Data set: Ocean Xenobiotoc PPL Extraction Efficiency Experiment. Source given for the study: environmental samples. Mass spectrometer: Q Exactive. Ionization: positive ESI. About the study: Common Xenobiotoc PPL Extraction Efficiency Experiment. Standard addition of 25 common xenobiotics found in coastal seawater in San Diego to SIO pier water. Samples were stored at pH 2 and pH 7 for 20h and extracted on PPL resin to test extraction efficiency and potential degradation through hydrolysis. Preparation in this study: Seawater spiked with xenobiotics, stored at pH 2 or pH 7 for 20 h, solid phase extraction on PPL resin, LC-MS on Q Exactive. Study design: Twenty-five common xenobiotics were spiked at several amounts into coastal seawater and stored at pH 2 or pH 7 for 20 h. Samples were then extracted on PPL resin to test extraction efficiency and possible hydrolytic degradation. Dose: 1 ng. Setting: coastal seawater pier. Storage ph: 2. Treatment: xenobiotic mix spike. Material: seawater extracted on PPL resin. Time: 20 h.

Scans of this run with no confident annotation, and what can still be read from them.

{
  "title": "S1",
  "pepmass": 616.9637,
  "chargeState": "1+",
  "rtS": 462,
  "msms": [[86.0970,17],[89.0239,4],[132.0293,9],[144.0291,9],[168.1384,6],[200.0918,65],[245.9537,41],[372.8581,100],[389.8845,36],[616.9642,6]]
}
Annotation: Fragments with one fitting formula: 168.1384 C10H18NO+, 86.0970 C5H12N+. Often a marker: 86.0970 (leucine or isoleucine immonium); isomers are possible.

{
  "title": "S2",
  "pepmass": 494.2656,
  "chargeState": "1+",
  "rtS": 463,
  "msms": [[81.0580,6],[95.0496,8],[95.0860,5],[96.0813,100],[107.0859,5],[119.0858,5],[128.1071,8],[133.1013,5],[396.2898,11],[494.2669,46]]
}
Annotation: Neutral losses: H3PO4 to 396.2898. Fragments with one fitting formula: 128.1071 C7H14NO+, 119.0858 C9H11+, 96.0813 C6H10N+, 95.0860 C7H11+, 95.0496 C6H7O+.

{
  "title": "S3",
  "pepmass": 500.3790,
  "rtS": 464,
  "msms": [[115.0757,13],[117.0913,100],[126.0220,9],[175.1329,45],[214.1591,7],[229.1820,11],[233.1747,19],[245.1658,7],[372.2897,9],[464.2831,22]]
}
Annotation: Likely PPG (8), CC(O)COC(C)COC(C)COC(C)COC(C)COC(C)COC(C)COC(C)CO or a close isomer (C24H50O9, [M+NH4]+). (p = 0.81).
Ranked candidates for C24H50O9 [M+NH4]+: 0.21 PPG (8), CC(O)COC(C)COC(C)COC(C)COC(C)COC(C)COC(C)COC(C)CO; 0.79 not listed
Assigned peaks: 115.0757 C6H11O2+; 117.0913 C6H13O2+; 175.1329 C9H19O3+; 214.1591 C15H20N+; 233.1747 C12H25O4+

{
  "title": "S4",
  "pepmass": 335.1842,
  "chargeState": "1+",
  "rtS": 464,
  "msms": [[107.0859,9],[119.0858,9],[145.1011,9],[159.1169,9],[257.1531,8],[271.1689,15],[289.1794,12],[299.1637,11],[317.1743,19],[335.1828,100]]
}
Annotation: Formula candidates: C14H28ClN4O3+, score 0.17. Neutral losses: H2O to 317.1743, 2 H2O to 299.1637, CH2O2 to 289.1794, CH2O2 + H2O to 271.1689. Fragments with one fitting formula: 159.1169 C12H15+, 145.1011 C11H13+, 119.0858 C9H11+, 107.0859 C8H11+.

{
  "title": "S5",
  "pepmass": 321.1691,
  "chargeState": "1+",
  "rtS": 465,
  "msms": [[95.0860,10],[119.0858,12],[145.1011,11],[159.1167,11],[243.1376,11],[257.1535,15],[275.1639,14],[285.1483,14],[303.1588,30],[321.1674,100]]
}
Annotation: Neutral losses: H2O to 303.1588, 2 H2O to 285.1483, CH2O2 to 275.1639, CH2O2 + H2O to 257.1535. Fragments with one fitting formula: 159.1167 C12H15+, 145.1011 C11H13+, 119.0858 C9H11+, 95.0860 C7H11+.

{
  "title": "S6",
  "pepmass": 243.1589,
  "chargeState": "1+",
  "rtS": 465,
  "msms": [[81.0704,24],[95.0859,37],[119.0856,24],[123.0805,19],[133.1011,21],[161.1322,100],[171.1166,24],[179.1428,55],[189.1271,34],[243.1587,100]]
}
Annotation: Likely formula C13H22O4 ([M+H]+, ion C13H23O4+). (p = 0.97).
Assigned peaks: 81.0704 C6H9+; 95.0859 C7H11+; 119.0856 C9H11+; 123.0805 C8H11O+; 161.1322 C12H17+ (CH6O4 lost); 171.1166 C13H15+ (H8O4 lost); 179.1428 C12H19O+ (CH2O2 + H2O lost); 189.1271 C13H17O+ (3 H2O lost); 243.1587 C13H23O4+ (precursor)

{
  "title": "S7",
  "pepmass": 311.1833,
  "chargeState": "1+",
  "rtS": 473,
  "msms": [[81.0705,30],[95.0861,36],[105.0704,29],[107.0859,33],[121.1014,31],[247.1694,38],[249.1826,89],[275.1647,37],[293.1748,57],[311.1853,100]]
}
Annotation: Best ion formula, uncertain: C17H27O5+. (p = 0.70).
Assigned peaks: 81.0705 C6H9+; 95.0861 C7H11+; 105.0704 C8H9+; 107.0859 C8H11+; 247.1694 C16H23O2+ (CH2O2 + H2O lost); 275.1647 C17H23O3+ (2 H2O lost); 293.1748 C17H25O4+ (H2O lost); 311.1853 C17H27O5+ (precursor)

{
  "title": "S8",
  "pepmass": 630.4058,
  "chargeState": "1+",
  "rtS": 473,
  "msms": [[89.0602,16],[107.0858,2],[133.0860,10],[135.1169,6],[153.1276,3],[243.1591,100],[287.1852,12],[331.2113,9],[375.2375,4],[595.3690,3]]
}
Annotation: Likely formula C29H56O13 ([M+NH4]+, ion C29H60NO13+). (p = 0.88).
Ranked candidates for C29H56O13 [M+NH4]+: 0.09 O=C(O)CCCCCCCCCC(=O)OCCOCCOCCOCCOCCOCCOCCOCCOCCO (in silico); 0.03 O=C(CCCCCCCCCC(=O)OCCOCCOCCOCCOCCO)OCCOCCOCCOCCO (in silico); 0.88 not listed
Assigned peaks: 89.0602 C4H9O2+; 135.1169 C10H15+; 243.1591 C13H23O4+; 287.1852 C15H27O5+

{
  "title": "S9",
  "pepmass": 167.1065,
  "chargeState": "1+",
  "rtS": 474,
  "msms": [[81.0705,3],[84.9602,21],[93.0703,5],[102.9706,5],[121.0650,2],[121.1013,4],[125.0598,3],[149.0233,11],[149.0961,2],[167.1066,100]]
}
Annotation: Best ion formula, uncertain: C10H15O2+.

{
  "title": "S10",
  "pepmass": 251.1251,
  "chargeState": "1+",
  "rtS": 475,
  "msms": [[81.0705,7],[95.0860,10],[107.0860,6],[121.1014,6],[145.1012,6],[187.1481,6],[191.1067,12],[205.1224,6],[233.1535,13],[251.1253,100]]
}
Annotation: Likely formula C12H20O4 ([M+Na]+, ion C12H20NaO4+). A better scan would help confirm this. (p = 0.84).
Assigned peaks: 81.0705 C6H9+; 95.0860 C7H11+; 107.0860 C8H11+; 145.1012 C11H13+; 191.1067 C12H15O2+ (H5NaO2 lost); 251.1253 C12H20NaO4+ (precursor)

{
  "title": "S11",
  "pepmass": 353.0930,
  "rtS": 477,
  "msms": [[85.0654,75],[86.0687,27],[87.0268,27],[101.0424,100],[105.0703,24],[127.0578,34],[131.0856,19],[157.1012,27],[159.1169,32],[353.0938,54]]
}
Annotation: Fragments with one fitting formula: 157.1012 C12H13+, 131.0856 C10H11+, 105.0703 C8H9+, 85.0654 C5H9O+.

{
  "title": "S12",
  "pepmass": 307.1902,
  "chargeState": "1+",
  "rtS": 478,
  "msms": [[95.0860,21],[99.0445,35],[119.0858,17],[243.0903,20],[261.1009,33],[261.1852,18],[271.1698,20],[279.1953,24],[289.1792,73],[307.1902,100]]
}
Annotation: Ion formula C18H27O4+; adduct and structure open. (p = 1.00).
Assigned peaks: 95.0860 C7H11+; 99.0445 C5H7O2+; 119.0858 C9H11+; 261.1852 C17H25O2+ (CH2O2 lost); 271.1698 C18H23O2+ (2 H2O lost); 279.1953 C17H27O3+ (CO lost); 307.1902 C18H27O4+ (precursor)

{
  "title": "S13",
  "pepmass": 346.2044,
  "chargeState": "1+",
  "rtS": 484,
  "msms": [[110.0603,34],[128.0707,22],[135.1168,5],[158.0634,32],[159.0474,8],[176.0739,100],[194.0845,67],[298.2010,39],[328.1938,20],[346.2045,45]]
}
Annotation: Best ion formula, uncertain: C17H32NO4S+. (p = 0.87).
Assigned peaks: 110.0603 C6H8NO+; 128.0707 C6H10NO2+; 135.1168 C10H15+; 158.0634 C7H12NOS+; 159.0474 C7H11O2S+; 176.0739 C7H14NO2S+; 194.0845 C7H16NO3S+; 298.2010 C16H28NO4+ (CH4S lost); 346.2045 C17H32NO4S+ (precursor)

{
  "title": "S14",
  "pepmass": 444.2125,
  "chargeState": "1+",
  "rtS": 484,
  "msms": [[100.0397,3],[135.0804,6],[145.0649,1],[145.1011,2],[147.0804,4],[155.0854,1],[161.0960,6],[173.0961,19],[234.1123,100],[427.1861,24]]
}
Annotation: Likely CC(C)(c1ccc(OCC2CNC(=O)O2)cc1)c1ccc(OCC2CNC(=O)O2)cc1 (C23H26N2O6, [M+NH4]+). (p = 0.73).
Ranked candidates for C23H26N2O6 [M+NH4]+: 0.73 CC(C)(c1ccc(OCC2CNC(=O)O2)cc1)c1ccc(OCC2CNC(=O)O2)cc1; 0.27 not listed
Assigned peaks: 135.0804 C9H11O+; 161.0960 C11H13O+; 173.0961 C12H13O+; 234.1123 C13H16NO3+ from *C(C)(C)c1ccc(OCC2CNC(=O)O2)cc1

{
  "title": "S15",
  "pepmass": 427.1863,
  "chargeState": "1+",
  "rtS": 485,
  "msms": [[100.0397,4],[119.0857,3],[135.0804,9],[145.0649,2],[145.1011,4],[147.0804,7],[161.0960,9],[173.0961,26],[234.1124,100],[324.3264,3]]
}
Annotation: [M+H]+ of C23H26N2O6; best candidate, uncertain: CC(C)(c1ccc(OCC2CNC(=O)O2)cc1)c1ccc(OCC2CNC(=O)O2)cc1. (p = 0.54).
Ranked candidates for C23H26N2O6 [M+H]+: 0.54 CC(C)(c1ccc(OCC2CNC(=O)O2)cc1)c1ccc(OCC2CNC(=O)O2)cc1; 0.46 not listed
Assigned peaks: 135.0804 C9H11O+; 145.1011 C11H13+; 147.0804 C10H11O+; 161.0960 C11H13O+; 173.0961 C12H13O+; 234.1124 C13H16NO3+

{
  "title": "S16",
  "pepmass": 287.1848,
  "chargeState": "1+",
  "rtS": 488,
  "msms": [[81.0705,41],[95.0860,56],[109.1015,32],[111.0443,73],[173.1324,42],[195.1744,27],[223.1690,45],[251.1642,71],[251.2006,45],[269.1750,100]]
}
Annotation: [M+H]+ of C15H26O5; a weak lead is 4-oxopentadecanedioic acid, O=C(O)CCCCCCCCCCC(=O)CCC(=O)O or something close to it. (p = 0.51).
Ranked candidates for C15H26O5 [M+H]+: 0.33 4-oxopentadecanedioic acid, O=C(O)CCCCCCCCCCC(=O)CCC(=O)O; 0.67 not listed
Assigned peaks: 81.0705 C6H9+; 95.0860 C7H11+; 109.1015 C8H13+; 111.0443 C6H7O2+; 173.1324 C13H17+; 195.1744 C13H23O+ (C2H4O4 lost); 223.1690 C14H23O2+ (CH2O2 + H2O lost); 251.1642 C15H23O3+ (2 H2O lost); 269.1750 C15H25O4+ (H2O lost)

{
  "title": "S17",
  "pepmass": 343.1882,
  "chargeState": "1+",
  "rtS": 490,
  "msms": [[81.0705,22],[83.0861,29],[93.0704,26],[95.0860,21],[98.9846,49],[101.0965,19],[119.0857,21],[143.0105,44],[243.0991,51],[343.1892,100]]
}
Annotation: Best ion formula, uncertain: C14H32O7P+. A better scan would help confirm this. (p = 0.74).
Assigned peaks: 81.0705 C6H9+; 83.0861 C6H11+; 93.0704 C7H9+; 95.0860 C7H11+; 98.9846 H4O4P+; 101.0965 C6H13O+; 119.0857 C9H11+; 143.0105 C2H8O5P+; 243.0991 C8H20O6P+; 343.1892 C14H32O7P+ (precursor)

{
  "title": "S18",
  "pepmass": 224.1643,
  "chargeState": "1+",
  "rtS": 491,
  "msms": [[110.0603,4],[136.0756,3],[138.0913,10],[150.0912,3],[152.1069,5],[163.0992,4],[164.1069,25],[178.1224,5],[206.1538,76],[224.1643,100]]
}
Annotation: Likely formula C13H21NO2 ([M+H]+, ion C13H22NO2+). (p = 0.84).
Assigned peaks: 110.0603 C6H8NO+; 138.0913 C8H12NO+ (C5H10O lost); 150.0912 C9H12NO+ (C4H10O lost); 152.1069 C9H14NO+ (C4H8O lost); 164.1069 C10H14NO+ (C3H8O lost); 178.1224 C11H16NO+ (C2H6O lost); 206.1538 C13H20NO+ (H2O lost); 224.1643 C13H22NO2+ (precursor)

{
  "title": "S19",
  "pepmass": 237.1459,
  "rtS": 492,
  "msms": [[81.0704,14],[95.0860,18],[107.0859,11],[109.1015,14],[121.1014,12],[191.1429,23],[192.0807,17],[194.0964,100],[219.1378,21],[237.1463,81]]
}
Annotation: Ion formula C12H22NaO3+; adduct and structure open. Another ion of the same compound would help confirm this.

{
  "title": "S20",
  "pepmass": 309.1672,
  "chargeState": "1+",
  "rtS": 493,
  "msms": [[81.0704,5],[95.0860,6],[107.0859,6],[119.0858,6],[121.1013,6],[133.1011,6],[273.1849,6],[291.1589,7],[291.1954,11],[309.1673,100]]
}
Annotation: Likely formula C15H26O5 ([M+Na]+, ion C15H26NaO5+). Another ion of the same compound would help confirm this. (p = 0.86).
Assigned peaks: 81.0704 C6H9+; 95.0860 C7H11+; 107.0859 C8H11+; 119.0858 C9H11+; 309.1673 C15H26NaO5+ (precursor)

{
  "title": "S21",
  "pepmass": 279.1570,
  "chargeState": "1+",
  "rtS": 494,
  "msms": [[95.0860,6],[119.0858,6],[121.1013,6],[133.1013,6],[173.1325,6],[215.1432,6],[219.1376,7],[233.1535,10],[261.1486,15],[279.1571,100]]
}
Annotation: Best ion formula, uncertain: C14H24NaO4+. (p = 0.74).
Assigned peaks: 95.0860 C7H11+; 119.0858 C9H11+; 173.1325 C13H17+; 219.1376 C14H19O2+ (H5NaO2 lost); 279.1571 C14H24NaO4+ (precursor)

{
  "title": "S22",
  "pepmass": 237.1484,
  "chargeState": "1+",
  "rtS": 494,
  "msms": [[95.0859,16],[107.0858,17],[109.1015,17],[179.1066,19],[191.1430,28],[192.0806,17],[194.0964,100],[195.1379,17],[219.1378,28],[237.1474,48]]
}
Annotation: Ion formula C14H21O3+; adduct and structure open. (p = 1.00).
Assigned peaks: 95.0859 C7H11+; 107.0858 C8H11+; 109.1015 C8H13+; 179.1066 C11H15O2+ (C3H6O lost); 191.1430 C13H19O+ (CH2O2 lost); 195.1379 C12H19O2+ (C2H2O lost); 219.1378 C14H19O2+ (H2O lost); 237.1474 C14H21O3+ (precursor)

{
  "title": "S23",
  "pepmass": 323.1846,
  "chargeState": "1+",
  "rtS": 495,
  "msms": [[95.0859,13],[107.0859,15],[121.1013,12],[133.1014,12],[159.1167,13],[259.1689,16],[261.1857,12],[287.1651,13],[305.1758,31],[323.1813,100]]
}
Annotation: Neutral losses: H2O to 305.1758, 2 H2O to 287.1651, CH2O2 + H2O to 259.1689. Fragments with one fitting formula: 107.0859 C8H11+, 95.0859 C7H11+.

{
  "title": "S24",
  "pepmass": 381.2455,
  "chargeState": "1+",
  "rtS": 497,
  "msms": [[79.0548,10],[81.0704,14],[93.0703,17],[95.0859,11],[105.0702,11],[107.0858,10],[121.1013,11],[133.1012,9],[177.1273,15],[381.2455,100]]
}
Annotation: Fragments with one fitting formula: 107.0858 C8H11+, 105.0702 C8H9+, 95.0859 C7H11+, 93.0703 C7H9+, 81.0704 C6H9+, 79.0548 C6H7+.

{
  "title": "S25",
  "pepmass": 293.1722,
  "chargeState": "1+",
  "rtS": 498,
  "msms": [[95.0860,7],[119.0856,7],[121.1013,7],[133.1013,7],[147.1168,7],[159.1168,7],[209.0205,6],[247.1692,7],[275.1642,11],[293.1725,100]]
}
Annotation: Best ion formula, uncertain: C15H26NaO4+. This spectrum alone may not be enough to confirm it. (p = 0.68).
Assigned peaks: 95.0860 C7H11+; 119.0856 C9H11+; 147.1168 C11H15+; 159.1168 C12H15+; 293.1725 C15H26NaO4+ (precursor)

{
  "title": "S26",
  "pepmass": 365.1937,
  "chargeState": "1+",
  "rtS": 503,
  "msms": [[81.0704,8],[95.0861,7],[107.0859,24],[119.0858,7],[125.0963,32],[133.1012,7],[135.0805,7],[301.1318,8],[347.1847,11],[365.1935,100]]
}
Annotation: Likely formula C18H30O6 ([M+Na]+, ion C18H30NaO6+). Another ion of the same compound would help confirm this. (p = 0.87).
Assigned peaks: 81.0704 C6H9+; 95.0861 C7H11+; 107.0859 C8H11+; 119.0858 C9H11+; 125.0963 C8H13O+; 135.0805 C9H11O+; 347.1847 C18H28NaO5+ (H2O lost); 365.1935 C18H30NaO6+ (precursor)

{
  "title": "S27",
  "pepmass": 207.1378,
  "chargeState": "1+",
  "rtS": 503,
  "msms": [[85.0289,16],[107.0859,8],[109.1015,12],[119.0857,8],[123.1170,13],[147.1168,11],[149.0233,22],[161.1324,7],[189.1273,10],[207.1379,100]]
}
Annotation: Ion formula C13H19O2+; adduct and structure open. (p = 0.99).
Assigned peaks: 85.0289 C4H5O2+; 107.0859 C8H11+; 109.1015 C8H13+ (C5H6O2 lost); 119.0857 C9H11+ (C4H8O2 lost); 123.1170 C9H15+ (C4H4O2 lost); 147.1168 C11H15+ (C2H4O2 lost); 161.1324 C12H17+ (CH2O2 lost); 189.1273 C13H17O+ (H2O lost); 207.1379 C13H19O2+ (precursor)

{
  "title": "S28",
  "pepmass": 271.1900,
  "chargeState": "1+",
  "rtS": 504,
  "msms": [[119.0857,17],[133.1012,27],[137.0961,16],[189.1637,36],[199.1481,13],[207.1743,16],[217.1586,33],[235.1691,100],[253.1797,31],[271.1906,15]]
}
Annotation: Tentatively the lipid FA 15:2;O2 (C15H26O4, [M+H]+). (p = 0.67).
Assigned peaks: 119.0857 C9H11+; 137.0961 C9H13O+; 189.1637 C14H21+ (CH6O4 lost); 199.1481 C15H19+ (H8O4 lost); 207.1743 C14H23O+ (CH2O2 + H2O lost); 217.1586 C15H21O+ (3 H2O lost); 235.1691 C15H23O2+ (2 H2O lost); 253.1797 C15H25O3+ (H2O lost); 271.1906 C15H27O4+ (precursor)

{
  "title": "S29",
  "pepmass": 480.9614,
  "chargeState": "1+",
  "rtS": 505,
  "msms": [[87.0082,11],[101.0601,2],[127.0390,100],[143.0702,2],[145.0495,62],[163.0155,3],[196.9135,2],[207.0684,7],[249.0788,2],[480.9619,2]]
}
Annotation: Fragments with one fitting formula: 127.0390 C6H7O3+, 87.0082 C3H3O3+.

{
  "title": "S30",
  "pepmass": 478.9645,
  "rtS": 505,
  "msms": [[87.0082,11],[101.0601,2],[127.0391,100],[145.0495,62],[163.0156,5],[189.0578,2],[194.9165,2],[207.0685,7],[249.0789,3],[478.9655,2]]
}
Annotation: Fragments with one fitting formula: 127.0391 C6H7O3+, 87.0082 C3H3O3+.

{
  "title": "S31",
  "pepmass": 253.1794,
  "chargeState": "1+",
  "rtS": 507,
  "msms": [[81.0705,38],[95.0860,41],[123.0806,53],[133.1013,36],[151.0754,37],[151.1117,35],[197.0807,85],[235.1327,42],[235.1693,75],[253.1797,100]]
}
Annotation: Likely formula C15H24O3 ([M+H]+, ion C15H25O3+). (p = 0.83).
Assigned peaks: 81.0705 C6H9+; 95.0860 C7H11+; 123.0806 C8H11O+; 151.0754 C9H11O2+; 151.1117 C10H15O+; 235.1693 C15H23O2+ (H2O lost); 253.1797 C15H25O3+ (precursor)

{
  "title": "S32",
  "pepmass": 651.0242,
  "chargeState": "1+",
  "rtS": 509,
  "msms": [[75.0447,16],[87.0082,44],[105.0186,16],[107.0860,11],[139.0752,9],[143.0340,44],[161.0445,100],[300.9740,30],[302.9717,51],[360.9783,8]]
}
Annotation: Fragments with one fitting formula: 161.0445 C6H9O5+, 143.0340 C6H7O4+, 107.0860 C8H11+, 105.0186 C3H5O4+, 87.0082 C3H3O3+.

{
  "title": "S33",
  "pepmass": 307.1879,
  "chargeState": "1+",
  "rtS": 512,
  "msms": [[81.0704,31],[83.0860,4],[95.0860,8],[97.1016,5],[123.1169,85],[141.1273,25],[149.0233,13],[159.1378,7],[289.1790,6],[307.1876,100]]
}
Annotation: Best ion formula, uncertain: C16H28NaO4+. Another ion of the same compound would help confirm this. (p = 0.56).
Assigned peaks: 81.0704 C6H9+; 83.0860 C6H11+; 95.0860 C7H11+; 97.1016 C7H13+; 123.1169 C9H15+; 141.1273 C9H17O+; 159.1378 C9H19O2+; 289.1790 C16H26NaO3+ (H2O lost); 307.1876 C16H28NaO4+ (precursor)

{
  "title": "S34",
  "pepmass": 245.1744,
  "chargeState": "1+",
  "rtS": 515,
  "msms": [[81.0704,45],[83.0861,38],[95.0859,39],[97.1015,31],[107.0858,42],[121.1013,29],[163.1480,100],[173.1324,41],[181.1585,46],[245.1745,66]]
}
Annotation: [M+H]+ of C13H24O4; a weak lead is Brassylic acid, O=C(O)CCCCCCCCCCCC(=O)O or something close to it. Class: Fatty Acyls. (p = 0.62).
Ranked candidates for C13H24O4 [M+H]+: 0.62 Brassylic acid, O=C(O)CCCCCCCCCCCC(=O)O; 0.38 not listed
Assigned peaks: 81.0704 C6H9+; 83.0861 C6H11+; 95.0859 C7H11+; 97.1015 C7H13+; 107.0858 C8H11+; 163.1480 C12H19+ (CH6O4 lost); 173.1324 C13H17+ (H8O4 lost); 181.1585 C12H21O+ (CH2O2 + H2O lost); 245.1745 C13H25O4+ (precursor)
